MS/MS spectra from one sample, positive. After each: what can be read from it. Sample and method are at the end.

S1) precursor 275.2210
strong (>30%): 183.1731 [C12H23O+] 257.2119 [C15H29O3+]
medium (5-30%): 85.1017 [C6H13+] 90.0518 95.0847 [C7H11+] 111.0786 184.1853 201.1803 202.1846 203.1046 211.1259 234.1855 257.1793 258.2119
ID: Likely the lipid MG 12:0 (C15H30O4, [M+H]+). This scan alone may not settle the call. RT = 5.8 min

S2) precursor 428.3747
strong (>30%): 309.2768 [C20H37O2+] 428.3723 [C25H50NO4+ precursor]
weak (<5%): 111.0845 137.0631 137.1007 175.0911 213.1598 245.0736 267.1501 309.3805 310.2793 321.2042 408.2773 410.2955
ID: Tentative composition C25H50NO4+. RT = 6.1 min

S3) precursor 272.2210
strong (>30%): 90.0543 [C3H8NO2+] 272.2215 [C15H30NO3+ precursor]
medium (5-30%): 91.0533 [C7H7+] 169.0336 174.1066 183.1656
weak (<5%): 235.2033 239.1949
ID: [M+H]+ of C15H29NO3; a weak lead is N-Dodecanoyl-N-methylglycine, CCCCCCCCCCCC(=O)N(C)CC(=O)O or something close to it. Likely class: Carboxylic acids and derivatives. RT = 5.8 min.
Candidates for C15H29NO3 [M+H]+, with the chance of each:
  0.64 N-Dodecanoyl-N-methylglycine, CCCCCCCCCCCC(=O)N(C)CC(=O)O
  0.06 2-(dodecanoylamino)propanoic acid, CCCCCCCCCCCC(=O)NC(C)C(=O)O
  0.30 other

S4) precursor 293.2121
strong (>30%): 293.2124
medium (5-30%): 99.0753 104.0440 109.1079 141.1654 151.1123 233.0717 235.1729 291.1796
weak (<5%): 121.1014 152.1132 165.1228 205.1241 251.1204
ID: Tentative composition C18H29O3+. This scan alone may not settle the call. RT = 5.7 min

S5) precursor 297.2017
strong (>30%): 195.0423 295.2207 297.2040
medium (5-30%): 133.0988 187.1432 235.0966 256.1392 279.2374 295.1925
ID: Ion formula C15H30NaO4+; adduct and structure open. Another ion of the same compound would help confirm this. RT = 5.8 min

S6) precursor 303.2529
strong (>30%): 211.2059 [C14H27O+] 285.2426 [C17H33O3+]
medium (5-30%): 81.0696 [C6H9+] 95.0847 [C7H11+] 97.1001 [C7H13+] 109.1026 111.1141 123.1204 163.0801 191.1785 [C14H23+] 201.1646 [C15H21+] 239.2257 253.1214 286.2388
ID: A weak lead: MG 14:0, C17H34O4, [M+H]+. This scan alone may not settle the call. RT = 6.5 min

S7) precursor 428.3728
strong (>30%): 309.2767 [C20H37O2+] 428.3723 [C25H50NO4+ precursor]
medium (5-30%): 310.2824
weak (<5%): 133.0898
ID: Ion formula C25H50NO4+; adduct and structure open. This scan alone may not settle the call. RT = 6.2 min

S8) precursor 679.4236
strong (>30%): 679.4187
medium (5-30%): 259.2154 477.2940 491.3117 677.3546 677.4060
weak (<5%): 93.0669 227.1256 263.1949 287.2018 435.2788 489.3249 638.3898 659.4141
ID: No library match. Formula: undetermined. Precursor loses HF to 659.4141. RT = 5.8 min

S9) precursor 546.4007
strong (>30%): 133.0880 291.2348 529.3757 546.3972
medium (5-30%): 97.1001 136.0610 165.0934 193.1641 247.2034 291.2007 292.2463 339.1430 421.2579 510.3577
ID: Tentative composition C29H56NO8+. RT = 6.4 min

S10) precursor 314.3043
strong (>30%): 296.2951 [C19H38NO+]
medium (5-30%): 266.2795 267.2890 278.2928 297.2975 314.3006
weak (<5%): 85.0674 91.0527 95.0464 95.0854 [C7H11+] 147.1160 237.1451 272.1644 278.2169
ID: Ion formula C19H40NO2+; adduct and structure open. This scan alone may not settle the call. RT = 5.7 min.
Candidates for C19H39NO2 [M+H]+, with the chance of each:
  0.07 2-(methylamino)octadec-4-ene-1,3-diol, CCCCCCCCCCCCCC=CC(O)C(CO)NC
  0.03 12-hydroxy-N-methyloctadecanamide, CCCCCCC(O)CCCCCCCCCCC(=O)NC
  0.90 other

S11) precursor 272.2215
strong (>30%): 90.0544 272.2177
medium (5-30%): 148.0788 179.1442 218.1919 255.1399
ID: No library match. Ranked ion formulas (unconfirmed): C15H30NO3+, score 0.57. The first would be C15H29NO3 as [M+H]+. Under C15H30NO3+: assigned ions: 179.1442 C12H19O+, 90.0544 C3H8NO2+. RT = 5.8 min

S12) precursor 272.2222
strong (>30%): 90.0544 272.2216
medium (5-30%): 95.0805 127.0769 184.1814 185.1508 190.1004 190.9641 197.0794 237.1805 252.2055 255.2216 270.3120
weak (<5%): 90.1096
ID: C15H30NO3+; most likely C15H29NO3 as [M+H]+. No structure assigned. RT = 5.7 min

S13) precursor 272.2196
strong (>30%): 90.0553 [C3H8NO2+] 272.2232 [C15H30NO3+ precursor]
medium (5-30%): 123.1196 183.1732 [C12H23O+] 185.1756 192.0828 213.1187 219.2186 237.2188 238.2232 255.2044 256.2046
weak (<5%): 135.1147
ID: C15H30NO3+; most likely C15H29NO3 as [M+H]+. No structure assigned. This scan alone may not settle the call. RT = 5.8 min.
Candidates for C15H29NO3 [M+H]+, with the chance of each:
  0.18 2-(dodecanoylamino)propanoic acid, CCCCCCCCCCCC(=O)NC(C)C(=O)O
  0.05 N-Dodecanoyl-N-methylglycine, CCCCCCCCCCCC(=O)N(C)CC(=O)O
  0.77 other

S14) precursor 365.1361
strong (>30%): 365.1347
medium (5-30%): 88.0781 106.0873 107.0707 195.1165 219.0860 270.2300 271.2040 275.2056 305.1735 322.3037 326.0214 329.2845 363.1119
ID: Tentative composition C20H22NaO5+. This scan alone may not settle the call. RT = 6.1 min

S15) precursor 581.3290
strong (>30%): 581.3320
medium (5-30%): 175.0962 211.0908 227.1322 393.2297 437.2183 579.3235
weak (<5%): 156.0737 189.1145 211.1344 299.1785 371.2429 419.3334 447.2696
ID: Tentative composition C29H50NaO10+. Another ion of the same compound would help confirm this. RT = 6.3 min

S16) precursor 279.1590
strong (>30%): 149.0241 [C8H5O3+]
medium (5-30%): 111.1183 150.0265 167.0328 [C8H7O4+] 179.1393 205.0876 237.0939 261.0688 263.2380 277.2142 279.1581 [C16H23O4+ precursor]
weak (<5%): 107.0865 192.2076
ID: C16H23O4+; most likely C16H22O4 as [M+H]+. No structure assigned. Likely class: Benzene and substituted derivatives. RT = 6.2 min.
Candidates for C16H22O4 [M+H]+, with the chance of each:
  0.19 Dibutyl phthalate, CCCCOC(=O)c1ccccc1C(=O)OCCCC
  0.07 Diisobutyl phthalate, CC(C)COC(=O)c1ccccc1C(=O)OCC(C)C
  0.74 other

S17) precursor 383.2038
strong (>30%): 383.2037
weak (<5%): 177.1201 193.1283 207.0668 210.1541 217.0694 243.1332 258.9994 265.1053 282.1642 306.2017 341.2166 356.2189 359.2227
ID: Tentative composition C18H32NaO7+. This scan alone may not settle the call. RT = 6.2 min

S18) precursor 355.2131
strong (>30%): 107.0706 [C4H11O3+] 187.0272 [C4H11O6S+]
medium (5-30%): 89.0575 108.0701 195.1000 [C11H15O3+] 245.2249 265.2511 281.1399 [C12H25O5S+] 301.0894 320.2697 331.3095 336.2766 349.3085 353.2524
ID: [M+H]+ of C16H34O6S; a weak lead is 2-(2-dodecoxyethoxy)ethyl hydrogen sulfate, CCCCCCCCCCCCOCCOCCOS(=O)(=O)O or something close to it. Likely class: Organic sulfuric acids and derivatives. This scan alone may not settle the call. RT = 5.9 min.
Candidates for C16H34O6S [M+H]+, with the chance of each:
  0.69 2-(2-dodecoxyethoxy)ethyl hydrogen sulfate, CCCCCCCCCCCCOCCOCCOS(=O)(=O)O
  0.31 other

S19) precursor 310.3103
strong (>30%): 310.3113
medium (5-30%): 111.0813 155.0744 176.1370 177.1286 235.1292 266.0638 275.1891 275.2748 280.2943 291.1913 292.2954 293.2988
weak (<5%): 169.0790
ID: Tentative composition C20H40NO+. This scan alone may not settle the call. RT = 6.0 min

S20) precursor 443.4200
strong (>30%): 324.3246 [C21H42NO+] 443.4213 [C26H55N2O3+ precursor]
medium (5-30%): 175.0869 325.3295 363.3120 427.3004
weak (<5%): 135.0780 177.1130 237.1592 277.2092 294.0501 325.2010 338.3041 428.3134
ID: Tentative composition C26H55N2O3+. Likely class: Fatty Acyls. RT = 6.1 min.
Candidates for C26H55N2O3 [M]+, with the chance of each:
  0.49 CCCCCCCCCCCCCCCCCC(=O)NCCC[N+](C)(C)CC(O)CO
  0.51 other

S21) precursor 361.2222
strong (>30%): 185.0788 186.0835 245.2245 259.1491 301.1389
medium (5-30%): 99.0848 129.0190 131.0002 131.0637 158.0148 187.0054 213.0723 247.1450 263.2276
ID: Ion formula C18H33O7+; adduct and structure open. Some main peaks are unassigned, so the spectrum may be mixed. RT = 6.3 min

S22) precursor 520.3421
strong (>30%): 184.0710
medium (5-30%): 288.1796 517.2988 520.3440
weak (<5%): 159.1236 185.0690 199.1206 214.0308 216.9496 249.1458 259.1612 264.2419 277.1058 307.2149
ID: Ion formula C26H51NO7P+; adduct and structure open. This scan alone may not settle the call. RT = 5.6 min

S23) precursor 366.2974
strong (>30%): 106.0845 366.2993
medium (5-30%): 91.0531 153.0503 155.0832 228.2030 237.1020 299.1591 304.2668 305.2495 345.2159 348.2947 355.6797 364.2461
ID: Ion formula C22H40NO3+; adduct and structure open. This scan alone may not settle the call. RT = 6.0 min

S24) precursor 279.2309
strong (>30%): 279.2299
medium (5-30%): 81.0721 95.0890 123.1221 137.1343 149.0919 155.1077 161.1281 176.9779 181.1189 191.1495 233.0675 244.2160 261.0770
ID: Ion formula C18H31O2+; adduct and structure open. This scan alone may not settle the call. Some main peaks are unassigned, so the spectrum may be mixed. RT = 5.9 min

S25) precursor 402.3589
strong (>30%): 283.2633 [C18H35O2+] 402.3571 [C23H48NO4+ precursor]
medium (5-30%): 284.2646
weak (<5%): 285.2690 319.2894
ID: Tentative composition C23H48NO4+. This scan alone may not settle the call. RT = 6.0 min

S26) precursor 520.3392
strong (>30%): 184.0729 [C5H15NO4P+] 520.3404 [C26H51NO7P+ precursor]
weak (<5%): 87.0441 133.0858 136.0077 151.0346 259.1277 263.1826 291.1639 365.1251 388.2405 425.1808 484.3356 517.2963
ID: A weak lead: LPC 18:2, C26H50NO7P, [M+H]+. RT = 5.7 min

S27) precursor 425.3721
strong (>30%): 322.3100 [C21H40NO+] 323.3139
medium (5-30%): 227.1982 407.3008 425.3716 [C25H49N2O3+ precursor]
weak (<5%): 257.1479 324.2980
ID: [M+H]+ of C25H48N2O3; a weak lead is CCCCCCCCC=CCCCCCCCC(=O)NCCC[N+](C)(C)CC(=O)[O-] or something close to it. This scan alone may not settle the call. RT = 6.0 min.
Candidates, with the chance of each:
  0.52 CCCCCCCCC=CCCCCCCCC(=O)NCCC[N+](C)(C)CC(=O)[O-] as [M+H]+
  0.07 CCCCCCCCC=CCCCCCCCC(=O)NCCC[N+](C)(C)CC(=O)O as [M]+
  0.41 other

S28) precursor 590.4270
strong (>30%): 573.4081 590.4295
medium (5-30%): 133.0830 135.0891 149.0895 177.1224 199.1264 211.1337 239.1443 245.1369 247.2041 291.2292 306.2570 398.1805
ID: Ion formula C31H60NO9+; adduct and structure open. This scan alone may not settle the call. RT = 6.4 min

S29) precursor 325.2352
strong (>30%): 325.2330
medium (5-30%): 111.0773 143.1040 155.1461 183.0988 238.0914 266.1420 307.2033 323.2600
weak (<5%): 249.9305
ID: Tentative composition C17H34NaO4+. This scan alone may not settle the call. RT = 6.5 min

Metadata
Organism or sample type: Homo sapiens
Acquired on: maXis
Preparation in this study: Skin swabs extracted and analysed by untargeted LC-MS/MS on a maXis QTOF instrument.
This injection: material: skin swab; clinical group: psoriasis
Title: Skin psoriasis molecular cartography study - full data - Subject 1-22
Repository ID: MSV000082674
